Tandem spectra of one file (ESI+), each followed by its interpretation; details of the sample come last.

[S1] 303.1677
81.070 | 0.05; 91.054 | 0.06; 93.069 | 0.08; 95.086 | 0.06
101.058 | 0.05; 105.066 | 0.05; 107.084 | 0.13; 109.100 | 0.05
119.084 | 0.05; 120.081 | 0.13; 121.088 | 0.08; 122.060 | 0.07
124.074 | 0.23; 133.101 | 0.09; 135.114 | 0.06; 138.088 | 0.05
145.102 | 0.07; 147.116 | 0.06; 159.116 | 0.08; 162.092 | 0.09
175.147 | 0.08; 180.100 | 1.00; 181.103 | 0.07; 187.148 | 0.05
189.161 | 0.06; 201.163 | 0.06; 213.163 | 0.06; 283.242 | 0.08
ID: Likely formula C17H22N2O3 ([M+H]+, ion C17H23N2O3+). This scan alone may not settle the call. Elutes at 5.4 min.
Peak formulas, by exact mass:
81.070 C6H9+
91.054 C7H7+
93.069 C7H9+
95.086 C7H11+
101.058 C5H9O2+
105.066 C3H9N2O2+
107.084 C8H11+
109.100 C8H13+
119.084 C9H11+
120.081 C8H10N+
122.060 C7H8NO+
124.074 C7H10NO+
133.101 C10H13+
135.114 C5H15N2O2+
145.102 C11H13+
147.116 C11H15+
159.116 C12H15+
162.092 C10H12NO+
175.147 C13H19+
180.100 C10H14NO2+
187.148 C14H19+
201.163 C15H21+
213.163 C16H21+
Possible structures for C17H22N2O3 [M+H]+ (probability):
CCC1=C(C)C(=O)NC1=Cc1[nH]c(C)c(CCC(=O)O)c1C, p=0.16
CCC1=C(CC)C(=Cc2[nH]cc(CCC(=O)O)c2C)NC1=O, p=0.03
CCC1=C(C)C(=O)NC1=Cc1cc(C)c(CCCC(=O)O)[nH]1, p=0.03
something else, p=0.78

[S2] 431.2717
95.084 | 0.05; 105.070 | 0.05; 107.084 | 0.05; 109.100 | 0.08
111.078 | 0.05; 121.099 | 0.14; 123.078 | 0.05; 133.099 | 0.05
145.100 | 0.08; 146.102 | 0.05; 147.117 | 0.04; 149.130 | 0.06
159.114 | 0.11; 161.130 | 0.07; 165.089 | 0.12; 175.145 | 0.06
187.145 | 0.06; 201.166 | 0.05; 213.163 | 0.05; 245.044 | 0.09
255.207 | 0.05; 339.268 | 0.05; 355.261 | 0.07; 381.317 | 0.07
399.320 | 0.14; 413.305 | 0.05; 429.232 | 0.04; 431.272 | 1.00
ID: Ion formula probably C24H40NaO5+. This scan alone may not settle the call. Elutes at 5.4 min.
Peak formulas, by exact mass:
105.070 C8H9+
123.078 C6H12NaO+
147.117 C11H15+
431.272 C24H40NaO5+ (precursor)

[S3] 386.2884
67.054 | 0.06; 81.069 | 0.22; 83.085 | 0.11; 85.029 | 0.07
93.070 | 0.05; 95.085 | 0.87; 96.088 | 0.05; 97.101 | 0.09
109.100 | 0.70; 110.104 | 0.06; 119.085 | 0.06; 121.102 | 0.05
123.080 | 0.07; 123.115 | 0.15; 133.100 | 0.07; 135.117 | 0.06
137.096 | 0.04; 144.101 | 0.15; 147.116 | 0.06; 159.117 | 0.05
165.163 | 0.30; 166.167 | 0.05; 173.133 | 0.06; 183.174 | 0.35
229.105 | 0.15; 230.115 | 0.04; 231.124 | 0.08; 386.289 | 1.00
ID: Likely formula C21H39NO5 ([M+H]+, ion C21H40NO5+). This scan alone may not settle the call. Elutes at 5.5 min.
Peak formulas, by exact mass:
67.054 C5H7+
81.069 C6H9+
83.085 C6H11+
85.029 C4H5O2+
93.070 C7H9+
95.085 C7H11+
97.101 C7H13+
109.100 C8H13+
119.085 C9H11+
121.102 C9H13+
123.080 C8H11O+
123.115 C9H15+
133.100 C10H13+
135.117 C10H15+
137.096 C9H13O+
144.101 C7H14NO2+
147.116 C11H15+
159.117 C12H15+
165.163 C12H21+
173.133 C13H17+
183.174 C12H23O+
229.105 C11H17O5+
231.124 C11H19O5+
386.289 C21H40NO5+ (precursor)

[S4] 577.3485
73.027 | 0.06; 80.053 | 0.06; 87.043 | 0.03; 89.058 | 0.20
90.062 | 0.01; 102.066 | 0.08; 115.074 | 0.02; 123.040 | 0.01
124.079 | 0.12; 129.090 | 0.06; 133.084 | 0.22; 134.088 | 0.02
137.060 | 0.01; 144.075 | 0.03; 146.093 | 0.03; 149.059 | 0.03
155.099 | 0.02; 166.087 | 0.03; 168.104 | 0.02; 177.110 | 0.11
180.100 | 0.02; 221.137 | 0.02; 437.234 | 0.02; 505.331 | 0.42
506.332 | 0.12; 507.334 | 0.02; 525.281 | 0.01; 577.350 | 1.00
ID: Fragments with one fitting formula: 89.058 C4H9O2+, 87.043 C4H7O2+, 73.027 C3H5O2+. Commonly read as 89.058 (polyethylene glycol unit), though other structures fit. Elutes at 5.4 min.

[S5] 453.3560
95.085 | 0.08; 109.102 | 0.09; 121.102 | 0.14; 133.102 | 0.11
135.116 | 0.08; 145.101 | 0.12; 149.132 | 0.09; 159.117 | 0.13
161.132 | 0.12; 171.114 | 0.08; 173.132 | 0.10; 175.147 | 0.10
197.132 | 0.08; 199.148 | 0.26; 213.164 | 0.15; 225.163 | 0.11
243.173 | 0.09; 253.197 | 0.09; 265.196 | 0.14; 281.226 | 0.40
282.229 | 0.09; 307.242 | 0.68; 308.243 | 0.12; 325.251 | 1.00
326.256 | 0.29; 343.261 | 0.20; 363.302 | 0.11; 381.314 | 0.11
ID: The ion is C27H49O5+. Some main peaks are unassigned, so the spectrum may be mixed. Elutes at 5.5 min.

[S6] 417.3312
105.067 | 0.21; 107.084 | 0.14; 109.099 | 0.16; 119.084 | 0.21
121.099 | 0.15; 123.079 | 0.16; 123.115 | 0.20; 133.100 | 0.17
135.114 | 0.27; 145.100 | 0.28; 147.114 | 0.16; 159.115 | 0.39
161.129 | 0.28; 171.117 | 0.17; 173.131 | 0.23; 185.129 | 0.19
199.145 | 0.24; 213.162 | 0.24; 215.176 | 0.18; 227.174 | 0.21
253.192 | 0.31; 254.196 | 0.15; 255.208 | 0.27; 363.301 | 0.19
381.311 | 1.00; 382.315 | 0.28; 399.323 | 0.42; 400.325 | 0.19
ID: Likely formula C27H48O5 ([M+H-2H2O]+, ion C27H45O3+). Elutes at 5.4 min.
Peak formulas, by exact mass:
107.084 C8H11+
109.099 C8H13+
119.084 C9H11+
123.079 C8H11O+
123.115 C9H15+
133.100 C10H13+
145.100 C11H13+
159.115 C12H15+
171.117 C13H15+
173.131 C13H17+
213.162 C16H21+
255.208 C19H27+
363.301 C27H39+
381.311 C27H41O+
399.323 C27H43O2+
Possible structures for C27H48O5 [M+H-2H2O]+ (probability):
CC(CO)CC(O)CC(C)C1CCC2C3C(O)CC4CC(O)CCC4(C)C3CC(O)C12C, p=0.06
Latimerol, CC(CCCC(CO)CO)C1CCC2C3C(O)CC4CC(O)CCC4(C)C3CC(O)C12C, p=0.05
5beta-Bufol, CC(CCCC(C)(O)CO)C1CCC2C3C(O)CC4CC(O)CCC4(C)C3CC(O)C12C, p=0.04
something else, p=0.85

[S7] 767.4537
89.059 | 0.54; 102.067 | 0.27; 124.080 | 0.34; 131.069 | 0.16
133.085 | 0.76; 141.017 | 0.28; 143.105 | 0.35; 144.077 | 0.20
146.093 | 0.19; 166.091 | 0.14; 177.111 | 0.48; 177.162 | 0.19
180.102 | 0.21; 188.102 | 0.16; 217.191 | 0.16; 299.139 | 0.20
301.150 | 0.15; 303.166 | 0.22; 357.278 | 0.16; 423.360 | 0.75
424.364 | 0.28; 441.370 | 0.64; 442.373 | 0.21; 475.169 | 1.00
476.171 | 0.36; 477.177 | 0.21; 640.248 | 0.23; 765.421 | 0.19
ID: The ion is C41H67O13+. This scan alone may not settle the call. Elutes at 5.5 min.
Peak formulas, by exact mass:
89.059 C4H9O2+
131.069 C6H11O3+
133.085 C6H13O3+
141.017 C6H5O4+
143.105 C8H15O2+
177.111 C8H17O4+
177.162 C13H21+
301.150 C11H25O9+
357.278 C24H37O2+
423.360 C30H47O+
441.370 C30H49O2+

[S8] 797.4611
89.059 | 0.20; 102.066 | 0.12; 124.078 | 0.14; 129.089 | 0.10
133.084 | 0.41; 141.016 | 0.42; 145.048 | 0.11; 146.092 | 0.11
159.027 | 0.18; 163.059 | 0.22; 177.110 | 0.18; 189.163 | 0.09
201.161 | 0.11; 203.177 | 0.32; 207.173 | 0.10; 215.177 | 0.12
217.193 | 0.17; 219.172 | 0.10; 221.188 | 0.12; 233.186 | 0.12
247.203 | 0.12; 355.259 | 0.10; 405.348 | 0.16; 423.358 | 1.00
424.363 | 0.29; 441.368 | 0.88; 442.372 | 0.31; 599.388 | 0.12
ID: [M+H]+ of C42H68O14; a weak lead is Soyasaponin III, CC1(C)CC(O)C2(C)CCC3(C)C(=CCC4C5(C)CCC(OC6OC(C(=O)O)C(O)C(O)C6OC6OC(CO)C(O)C(O)C6O)C(C)(CO)C5CCC43C)C2C1 or something close to it. Likely class: Prenol lipids. Elutes at 5.4 min.
Peak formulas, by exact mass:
89.059 C4H9O2+
133.084 C6H13O3+
145.048 C6H9O4+
159.027 C6H7O5+
163.059 C6H11O5+
177.110 C8H17O4+
189.163 C14H21+
203.177 C15H23+
207.173 C14H23O+
215.177 C16H23+
217.193 C16H25+
219.172 C15H23O+
221.188 C15H25O+
247.203 C17H27O+
355.259 C24H35O2+
405.348 C30H45+
423.358 C30H47O+
441.368 C30H49O2+
599.388 C36H55O7+
Possible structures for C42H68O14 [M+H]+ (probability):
Soyasaponin III, CC1(C)CC(O)C2(C)CCC3(C)C(=CCC4C5(C)CCC(OC6OC(C(=O)O)C(O)C(O)C6OC6OC(CO)C(O)C(O)C6O)C(C)(CO)C5CCC43C)C2C1, p=0.39
CC1(C)CC2C3=CCC4C5(C)CCC(OC6OC(C(=O)O)C(O)C(O)C6OC6OC(CO)C(O)C(O)C6O)C(C)(CO)C5CCC4(C)C3(C)CCC2(C)CC1O, p=0.07
something else, p=0.54

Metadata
Source: Homo sapiens
MS platform: maXis
Study design: Untargeted LC-MS/MS of human fecal swab extracts to test swab collection and wash extraction for a feeding study. Samples are fecal swabs, run with extraction blanks and standard mixes.
Sample metadata: method: C18 RP-UHPLC, positive ESI, Bruker maXis Impact HD; material: feces (swab extract); extract: 90% ethanol, resuspended in 50% methanol
Study: feeding study
